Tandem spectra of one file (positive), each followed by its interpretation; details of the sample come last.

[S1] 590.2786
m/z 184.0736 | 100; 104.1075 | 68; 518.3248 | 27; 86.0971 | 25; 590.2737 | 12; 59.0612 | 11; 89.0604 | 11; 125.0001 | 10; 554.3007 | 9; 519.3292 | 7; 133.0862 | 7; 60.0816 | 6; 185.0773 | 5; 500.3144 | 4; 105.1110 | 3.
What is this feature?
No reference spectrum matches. Candidate ion formulas, none certain: C32H45KN3O3S+, score 0.59. The first would be C32H45N3O3S as [M+K]+. Assuming C32H45KN3O3S+: peaks explained: 125.0001 C4H6KO2+, 104.1075 C5H14NO+, 86.0971 C5H12N+, 60.0816 C3H10N+, 59.0612 C2H7N2+. tR 168 s.

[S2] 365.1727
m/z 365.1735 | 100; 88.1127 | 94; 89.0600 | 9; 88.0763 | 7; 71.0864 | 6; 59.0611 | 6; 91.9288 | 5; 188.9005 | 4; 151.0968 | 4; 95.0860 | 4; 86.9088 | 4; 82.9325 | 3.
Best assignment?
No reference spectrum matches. No formula scored well. Low-mass fragments fit 89.0600 C4H9O2+, 88.1127 C5H14N+, 88.0763 C4H10NO+, 71.0864 C5H11+, 59.0611 C2H7N2+. tR 164 s.

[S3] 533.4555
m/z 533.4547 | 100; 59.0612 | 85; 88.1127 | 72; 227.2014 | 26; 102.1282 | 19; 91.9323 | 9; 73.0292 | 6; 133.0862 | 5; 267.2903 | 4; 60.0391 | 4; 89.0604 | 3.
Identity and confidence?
The ion is C32H62NaO4+. This ion alone may not settle the call. Much of the strong signal is not assigned to this ion. tR 161 s.

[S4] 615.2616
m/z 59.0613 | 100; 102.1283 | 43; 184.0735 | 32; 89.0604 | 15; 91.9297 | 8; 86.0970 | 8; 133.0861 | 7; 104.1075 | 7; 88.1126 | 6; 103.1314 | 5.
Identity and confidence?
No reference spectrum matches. No formula scored well. Low-mass fragments fit 104.1075 C5H14NO+, 102.1283 C6H16N+, 89.0604 C4H9O2+, 88.1126 C5H14N+, 86.0970 C5H12N+, 59.0613 C2H7N2+. tR 159 s.

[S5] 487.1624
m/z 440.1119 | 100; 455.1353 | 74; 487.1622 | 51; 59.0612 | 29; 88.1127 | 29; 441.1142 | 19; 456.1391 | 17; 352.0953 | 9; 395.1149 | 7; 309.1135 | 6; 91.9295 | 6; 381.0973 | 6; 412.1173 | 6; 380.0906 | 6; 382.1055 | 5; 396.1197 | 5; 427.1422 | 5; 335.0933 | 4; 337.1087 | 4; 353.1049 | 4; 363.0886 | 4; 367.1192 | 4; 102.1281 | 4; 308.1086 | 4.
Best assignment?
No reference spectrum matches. No formula scored well. Low-mass fragments fit 88.1127 C5H14N+, 59.0612 C2H7N2+. tR 165 s.

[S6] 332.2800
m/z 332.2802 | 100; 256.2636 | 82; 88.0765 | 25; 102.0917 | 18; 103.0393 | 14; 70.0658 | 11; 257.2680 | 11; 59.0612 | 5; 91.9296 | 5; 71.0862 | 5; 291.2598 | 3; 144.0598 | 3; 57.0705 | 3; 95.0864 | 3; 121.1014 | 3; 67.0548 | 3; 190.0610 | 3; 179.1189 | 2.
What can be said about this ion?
Best ion formula, uncertain: C18H38NO4+. tR 163 s.
Peak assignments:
- 332.2802 C18H38NO4+ precursor
- 256.2636 C16H34NO+ (loss of C2H4O3)
- 103.0393 C4H7O3+
- 102.0917 C5H12NO+
- 88.0765 C4H10NO+
- 71.0862 C5H11+
- 70.0658 C4H8N+

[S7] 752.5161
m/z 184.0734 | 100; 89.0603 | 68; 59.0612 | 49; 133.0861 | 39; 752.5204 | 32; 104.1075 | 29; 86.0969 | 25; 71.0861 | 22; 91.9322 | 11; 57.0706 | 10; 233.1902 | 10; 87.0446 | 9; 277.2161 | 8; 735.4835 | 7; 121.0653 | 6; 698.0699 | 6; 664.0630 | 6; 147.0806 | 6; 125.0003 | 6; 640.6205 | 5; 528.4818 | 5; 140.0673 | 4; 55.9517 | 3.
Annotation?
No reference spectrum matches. No formula scored well. Low-mass fragments fit 104.1075 C5H14NO+, 89.0603 C4H9O2+, 87.0446 C4H7O2+, 86.0969 C5H12N+, 71.0861 C5H11+, 59.0612 C2H7N2+, 57.0706 C4H9+. Often a marker: 104.1075 (choline), 89.0603 (polyethylene glycol unit); isomers are possible. tR 167 s.

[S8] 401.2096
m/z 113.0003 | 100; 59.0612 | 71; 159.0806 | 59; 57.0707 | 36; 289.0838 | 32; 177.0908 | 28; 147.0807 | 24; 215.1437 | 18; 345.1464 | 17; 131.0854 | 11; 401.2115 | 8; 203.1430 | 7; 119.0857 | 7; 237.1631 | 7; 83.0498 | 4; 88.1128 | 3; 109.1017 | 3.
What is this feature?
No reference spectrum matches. No formula scored well. Low-mass fragments fit 119.0857 C9H11+, 59.0612 C2H7N2+, 57.0707 C4H9+. tR 163 s.

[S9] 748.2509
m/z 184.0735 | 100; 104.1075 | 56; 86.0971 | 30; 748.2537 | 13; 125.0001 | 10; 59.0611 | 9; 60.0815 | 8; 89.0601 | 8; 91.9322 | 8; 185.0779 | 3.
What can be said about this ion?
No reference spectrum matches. No formula scored well. Low-mass fragments fit 104.1075 C5H14NO+, 89.0601 C4H9O2+, 86.0971 C5H12N+, 60.0815 C3H10N+, 59.0611 C2H7N2+. Often a marker: 104.1075 (choline); isomers are possible. tR 165 s.

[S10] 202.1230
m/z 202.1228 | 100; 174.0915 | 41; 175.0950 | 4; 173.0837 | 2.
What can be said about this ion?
[M+H]+ of C13H15NO; best candidate, uncertain: 6-ethoxy-2,4-dimethylquinoline, CCOc1ccc2nc(C)cc(C)c2c1. Class: Quinolines and derivatives. tR 160 s.
Possible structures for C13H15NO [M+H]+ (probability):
- 6-ethoxy-2,4-dimethylquinoline, CCOc1ccc2nc(C)cc(C)c2c1: 0.67
- something else: 0.33
Peak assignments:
- 202.1228 C13H16NO+ precursor
- 174.0915 C11H12NO+ (loss of C2H4)

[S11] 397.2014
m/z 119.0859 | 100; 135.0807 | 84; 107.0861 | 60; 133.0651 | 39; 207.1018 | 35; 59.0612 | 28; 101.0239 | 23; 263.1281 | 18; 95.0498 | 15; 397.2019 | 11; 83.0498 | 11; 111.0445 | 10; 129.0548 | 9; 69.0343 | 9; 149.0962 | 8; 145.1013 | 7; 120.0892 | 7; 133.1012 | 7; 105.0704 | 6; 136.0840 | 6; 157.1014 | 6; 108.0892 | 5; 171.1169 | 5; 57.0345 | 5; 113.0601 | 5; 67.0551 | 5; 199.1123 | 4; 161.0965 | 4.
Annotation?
Ion C24H29O5+, likely [M+H]+ of C24H28O5; structure open. tR 167 s.
Peak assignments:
- 397.2019 C24H29O5+ precursor
- 263.1281 C15H19O4+ (loss of C9H10O)
- 207.1018 C12H15O3+ (loss of C12H14O2)
- 199.1123 C14H15O+ (loss of C10H14O4)
- 171.1169 C13H15+
- 161.0965 C11H13O+
- 157.1014 C12H13+
- 149.0962 C10H13O+
- 145.1013 C11H13+
- 135.0807 C9H11O+
- 133.1012 C10H13+
- 133.0651 C9H9O+
- 129.0548 C6H9O3+
- 119.0859 C9H11+
- 113.0601 C6H9O2+
- 111.0445 C6H7O2+
- 107.0861 C8H11+
- 105.0704 C8H9+
- 101.0239 C4H5O3+
- 95.0498 C6H7O+
- 83.0498 C5H7O+
- 69.0343 C4H5O+
- 67.0551 C5H7+
- 57.0345 C3H5O+

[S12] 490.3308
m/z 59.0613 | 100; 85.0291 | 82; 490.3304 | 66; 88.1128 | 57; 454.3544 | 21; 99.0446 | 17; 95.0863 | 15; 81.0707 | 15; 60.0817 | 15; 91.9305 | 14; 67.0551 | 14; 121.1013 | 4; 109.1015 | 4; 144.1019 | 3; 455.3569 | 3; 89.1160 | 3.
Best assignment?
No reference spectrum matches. No formula scored well. Losses from the precursor: HCl to 454.3544. Low-mass fragments fit 95.0863 C7H11+, 88.1128 C5H14N+, 85.0291 C4H5O2+, 81.0707 C6H9+, 67.0551 C5H7+, 60.0817 C3H10N+, 59.0613 C2H7N2+. Often a marker: 85.0291 (the acylcarnitine marker); isomers are possible. tR 161 s.

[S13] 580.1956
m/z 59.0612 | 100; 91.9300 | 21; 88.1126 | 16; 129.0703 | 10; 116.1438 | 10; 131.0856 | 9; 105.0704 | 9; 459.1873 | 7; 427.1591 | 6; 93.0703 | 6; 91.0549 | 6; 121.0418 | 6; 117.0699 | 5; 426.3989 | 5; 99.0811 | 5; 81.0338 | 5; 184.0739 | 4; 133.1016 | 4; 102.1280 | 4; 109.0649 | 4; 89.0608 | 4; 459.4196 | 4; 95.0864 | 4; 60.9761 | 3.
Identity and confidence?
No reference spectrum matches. No formula scored well. Low-mass fragments fit 129.0703 C10H9+, 116.1438 C7H18N+, 105.0704 C8H9+, 93.0703 C7H9+, 91.0549 C7H7+, 88.1126 C5H14N+, 59.0612 C2H7N2+. tR 169 s.

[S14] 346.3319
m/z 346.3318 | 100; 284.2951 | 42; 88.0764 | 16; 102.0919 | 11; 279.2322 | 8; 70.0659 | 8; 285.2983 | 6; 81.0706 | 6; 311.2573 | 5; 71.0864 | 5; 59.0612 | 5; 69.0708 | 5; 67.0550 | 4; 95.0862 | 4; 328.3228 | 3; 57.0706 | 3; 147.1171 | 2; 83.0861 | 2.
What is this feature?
[M+H]+ of C20H43NO3; a weak lead is 2-[2-(2-hydroxyethoxy)ethyl-tetradecylamino]ethanol, CCCCCCCCCCCCCCN(CCO)CCOCCO or something close to it. tR 167 s.
Possible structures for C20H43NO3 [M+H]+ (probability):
- 2-[2-(2-hydroxyethoxy)ethyl-tetradecylamino]ethanol, CCCCCCCCCCCCCCN(CCO)CCOCCO: 0.50
- something else: 0.50
Peak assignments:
- 346.3318 C20H44NO3+ precursor
- 328.3228 C20H42NO2+ (loss of H2O)
- 284.2951 C18H38NO+ (loss of C2H6O2)
- 147.1171 C11H15+ (loss of C9H29NO3)
- 102.0919 C5H12NO+
- 95.0862 C7H11+
- 88.0764 C4H10NO+
- 83.0861 C6H11+
- 81.0706 C6H9+
- 71.0864 C5H11+
- 70.0659 C4H8N+
- 69.0708 C5H9+
- 67.0550 C5H7+
- 57.0706 C4H9+

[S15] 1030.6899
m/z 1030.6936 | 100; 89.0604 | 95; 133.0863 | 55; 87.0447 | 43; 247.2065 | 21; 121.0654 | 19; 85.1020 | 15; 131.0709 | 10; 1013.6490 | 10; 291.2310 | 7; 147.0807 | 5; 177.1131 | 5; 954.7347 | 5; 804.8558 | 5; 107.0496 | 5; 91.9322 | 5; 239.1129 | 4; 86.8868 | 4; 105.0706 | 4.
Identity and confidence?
[M+NH4]+ of C51H96O19, probably CCCCCCCCCc1ccc(OCCOCCOCCOCCOCCOCCOCCOCCOCCOCCOCCOCCOCCOCCOCCOCCOCCOCCO)cc1. tR 170 s.
Possible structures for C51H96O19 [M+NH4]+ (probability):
- CCCCCCCCCc1ccc(OCCOCCOCCOCCOCCOCCOCCOCCOCCOCCOCCOCCOCCOCCOCCOCCOCCOCCO)cc1: 0.72
- something else: 0.28
Peak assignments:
- 1030.6936 C51H100NO19+ precursor
- 291.2310 C19H31O2+
- 247.2065 C17H27O+
- 239.1129 C9H19O7+
- 177.1131 C8H17O4+
- 147.0807 C10H11O+
- 133.0863 C6H13O3+
- 131.0709 C6H11O3+
- 121.0654 C8H9O+
- 107.0496 C7H7O+ hydroxybenzyl
- 89.0604 C4H9O2+
- 87.0447 C4H7O2+
- 85.1020 C6H13+

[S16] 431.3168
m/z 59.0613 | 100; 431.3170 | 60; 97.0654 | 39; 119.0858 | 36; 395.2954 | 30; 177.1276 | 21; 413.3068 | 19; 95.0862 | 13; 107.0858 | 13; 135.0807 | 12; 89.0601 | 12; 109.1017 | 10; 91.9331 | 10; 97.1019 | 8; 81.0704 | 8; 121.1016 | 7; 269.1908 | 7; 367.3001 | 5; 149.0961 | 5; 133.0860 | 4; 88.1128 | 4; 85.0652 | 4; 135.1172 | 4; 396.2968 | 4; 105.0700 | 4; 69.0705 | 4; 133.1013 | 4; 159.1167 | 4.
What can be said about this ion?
Best ion formula, uncertain: C27H43O4+. Class: Steroids and steroid derivatives. tR 170 s.
Peak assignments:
- 431.3170 C27H43O4+ precursor
- 413.3068 C27H41O3+ (loss of H2O)
- 395.2954 C27H39O2+ (loss of 2 H2O)
- 367.3001 C26H39O+ (loss of CH2O2 + H2O)
- 269.1908 C19H25O+ (loss of C8H18O3)
- 177.1276 C12H17O+
- 149.0961 C10H13O+
- 135.1172 C10H15+
- 135.0807 C9H11O+
- 121.1016 C9H13+
- 119.0858 C9H11+
- 109.1017 C8H13+
- 107.0858 C8H11+
- 105.0700 C8H9+
- 97.1019 C7H13+
- 97.0654 C6H9O+
- 95.0862 C7H11+
- 85.0652 C5H9O+
- 81.0704 C6H9+

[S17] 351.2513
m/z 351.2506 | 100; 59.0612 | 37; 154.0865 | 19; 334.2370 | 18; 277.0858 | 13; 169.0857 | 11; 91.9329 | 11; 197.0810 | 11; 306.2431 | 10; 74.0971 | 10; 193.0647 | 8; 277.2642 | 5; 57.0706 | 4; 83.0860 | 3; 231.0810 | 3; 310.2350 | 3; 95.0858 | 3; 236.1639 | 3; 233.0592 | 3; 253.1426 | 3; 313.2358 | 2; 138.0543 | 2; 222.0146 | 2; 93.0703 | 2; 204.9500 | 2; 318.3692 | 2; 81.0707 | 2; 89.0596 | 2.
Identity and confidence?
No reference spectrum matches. No formula scored well. Low-mass fragments fit 95.0858 C7H11+, 93.0703 C7H9+, 89.0596 C4H9O2+, 83.0860 C6H11+, 81.0707 C6H9+, 74.0971 C4H12N+, 59.0612 C2H7N2+, 57.0706 C4H9+. tR 167 s.

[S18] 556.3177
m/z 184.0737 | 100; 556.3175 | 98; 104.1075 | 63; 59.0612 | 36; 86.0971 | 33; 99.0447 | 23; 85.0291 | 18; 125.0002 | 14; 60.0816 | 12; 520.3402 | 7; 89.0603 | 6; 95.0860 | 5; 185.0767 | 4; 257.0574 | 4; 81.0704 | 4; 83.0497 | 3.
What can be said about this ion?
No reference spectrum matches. No formula scored well. Low-mass fragments fit 104.1075 C5H14NO+, 89.0603 C4H9O2+, 86.0971 C5H12N+, 85.0291 C4H5O2+, 60.0816 C3H10N+, 59.0612 C2H7N2+. Often a marker: 104.1075 (choline), 85.0291 (the acylcarnitine marker); isomers are possible. tR 159 s.

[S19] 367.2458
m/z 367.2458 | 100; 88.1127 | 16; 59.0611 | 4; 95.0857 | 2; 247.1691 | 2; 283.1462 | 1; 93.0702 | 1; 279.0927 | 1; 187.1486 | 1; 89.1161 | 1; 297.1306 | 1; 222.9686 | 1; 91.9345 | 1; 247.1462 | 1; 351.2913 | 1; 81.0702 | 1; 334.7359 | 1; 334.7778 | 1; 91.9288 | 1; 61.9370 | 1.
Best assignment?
Best ion formula, uncertain: C19H36NaO5+. This ion alone may not settle the call. tR 167 s.

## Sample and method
Source: Homo sapiens
Instrument: Q-Exactive
Preparation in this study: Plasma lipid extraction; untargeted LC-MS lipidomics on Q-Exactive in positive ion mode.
Material: plasma
Clinical group: normal control
Method: positive mode LC-MS, Q-Exactive
Project: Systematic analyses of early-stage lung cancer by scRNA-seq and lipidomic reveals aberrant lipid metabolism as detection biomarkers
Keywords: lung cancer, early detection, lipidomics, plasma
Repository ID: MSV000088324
